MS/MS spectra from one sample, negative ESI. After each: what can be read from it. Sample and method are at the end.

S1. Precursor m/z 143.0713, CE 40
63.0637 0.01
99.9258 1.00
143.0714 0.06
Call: Tentative composition C7H11O3-. The spectrum may be mixed. tR 132 s.

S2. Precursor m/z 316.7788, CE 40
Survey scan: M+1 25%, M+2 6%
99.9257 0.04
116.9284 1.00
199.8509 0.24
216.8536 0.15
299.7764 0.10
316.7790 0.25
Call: Reads as inorganic or metal-containing ion. Estimated probability 0.80. tR 128 s.

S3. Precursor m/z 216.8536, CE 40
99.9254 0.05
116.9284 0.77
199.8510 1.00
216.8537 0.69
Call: Reads as inorganic or metal-containing ion. Estimated probability 0.80. tR 124 s.

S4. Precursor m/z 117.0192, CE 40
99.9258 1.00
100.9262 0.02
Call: The ion is C4H5O4-. The spectrum may be mixed. tR 125 s.

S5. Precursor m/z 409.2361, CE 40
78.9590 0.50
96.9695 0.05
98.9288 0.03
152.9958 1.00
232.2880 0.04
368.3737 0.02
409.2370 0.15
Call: Tentatively the lipid LPA 16:0 (C19H39O7P, [M-H]-). Estimated probability 0.63. tR 134 s.
Peak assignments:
  78.9590: O3P-
  96.9695: H2O4P-
  152.9958: C3H6O5P-
  409.2370: C19H38O7P- (precursor)

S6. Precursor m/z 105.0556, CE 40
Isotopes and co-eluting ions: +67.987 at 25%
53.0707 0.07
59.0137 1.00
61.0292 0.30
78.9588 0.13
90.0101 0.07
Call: Tentatively Diethylene glycol, OCCOCCO or a related isomer (C4H10O3, [M-H]-). Estimated probability 0.51. tR 133 s.
Structure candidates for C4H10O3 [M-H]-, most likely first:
  Diethylene glycol, OCCOCCO: 46%
  none of these: 54%
Peak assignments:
  59.0137: C2H3O2- loss of C2H6O
  61.0292: C2H5O2- loss of C2H4O

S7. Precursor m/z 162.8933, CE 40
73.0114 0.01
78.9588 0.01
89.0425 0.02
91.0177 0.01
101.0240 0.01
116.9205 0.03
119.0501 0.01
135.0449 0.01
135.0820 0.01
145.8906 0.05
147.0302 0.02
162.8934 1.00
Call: No confident formula. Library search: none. tR 127 s.

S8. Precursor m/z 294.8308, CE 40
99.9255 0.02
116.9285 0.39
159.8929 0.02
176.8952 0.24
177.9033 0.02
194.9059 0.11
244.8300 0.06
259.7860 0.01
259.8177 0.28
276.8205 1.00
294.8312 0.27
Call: Reads as inorganic or metal-containing ion. Estimated probability 0.80. tR 125 s.

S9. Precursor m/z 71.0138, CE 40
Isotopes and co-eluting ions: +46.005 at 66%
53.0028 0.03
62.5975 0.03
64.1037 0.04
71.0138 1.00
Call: The ion is C3H3O2-. This scan alone may not settle the call. tR 128 s.

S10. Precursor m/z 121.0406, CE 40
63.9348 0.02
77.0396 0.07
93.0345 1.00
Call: Ion C6H5N2O-, likely [M-H]- of C6H6N2O; structure open. The spectrum may be mixed. tR 129 s.

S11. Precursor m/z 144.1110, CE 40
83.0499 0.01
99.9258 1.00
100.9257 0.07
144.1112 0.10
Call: Tentative composition C8H15O2-. What was isolated is the M+1 isotope of that ion. The spectrum may be mixed. tR 128 s.

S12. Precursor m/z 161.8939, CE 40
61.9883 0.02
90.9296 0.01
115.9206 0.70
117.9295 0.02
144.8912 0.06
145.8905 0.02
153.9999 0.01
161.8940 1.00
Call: Reads as inorganic or metal-containing ion. Estimated probability 0.80. tR 124 s.

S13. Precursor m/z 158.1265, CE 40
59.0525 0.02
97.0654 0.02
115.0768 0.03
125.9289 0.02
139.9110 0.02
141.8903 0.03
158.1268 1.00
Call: Tentative composition C9H17O2-. What was isolated is the M+1 isotope of that ion. tR 126 s.

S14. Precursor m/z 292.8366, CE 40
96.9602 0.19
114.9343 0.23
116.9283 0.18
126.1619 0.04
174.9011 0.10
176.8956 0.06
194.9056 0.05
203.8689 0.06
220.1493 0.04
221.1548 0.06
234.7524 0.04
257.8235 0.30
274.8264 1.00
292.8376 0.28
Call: Reads as inorganic or metal-containing ion. Estimated probability 0.80. tR 135 s.

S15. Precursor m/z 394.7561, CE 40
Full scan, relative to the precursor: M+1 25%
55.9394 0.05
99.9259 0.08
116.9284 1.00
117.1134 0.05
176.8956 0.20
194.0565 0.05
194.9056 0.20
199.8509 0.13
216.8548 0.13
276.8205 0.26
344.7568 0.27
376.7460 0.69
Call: Reads as inorganic or metal-containing ion. Estimated probability 0.80. tR 125 s.

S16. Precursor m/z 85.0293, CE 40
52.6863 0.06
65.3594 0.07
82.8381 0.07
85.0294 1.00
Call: The ion is C4H5O2-. This scan alone may not settle the call. tR 130 s.

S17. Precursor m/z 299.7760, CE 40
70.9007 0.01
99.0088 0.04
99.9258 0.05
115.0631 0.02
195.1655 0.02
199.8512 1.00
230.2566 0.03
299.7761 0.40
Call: Reads as inorganic or metal-containing ion. Estimated probability 0.65. tR 131 s.

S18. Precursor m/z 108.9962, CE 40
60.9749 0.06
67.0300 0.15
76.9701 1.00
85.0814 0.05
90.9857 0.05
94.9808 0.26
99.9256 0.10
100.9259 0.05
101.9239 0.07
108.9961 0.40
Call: Losses from the precursor: CH4O to 76.9701. No confident formula. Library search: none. tR 132 s.

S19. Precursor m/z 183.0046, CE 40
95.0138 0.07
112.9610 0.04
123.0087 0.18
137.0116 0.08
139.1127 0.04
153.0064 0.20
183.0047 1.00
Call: The ion is C6H3N2O5-. tR 134 s.

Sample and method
Acquired on: Thermo Q Exactive HF-X Orbitrap
Sample: run type: pooled QC; method: data-dependent MS/MS, negative mode; chromatography: HILIC; SeQuant ZIC- pHILIC (150 x 2.1mm,5um); material: Brain
Project: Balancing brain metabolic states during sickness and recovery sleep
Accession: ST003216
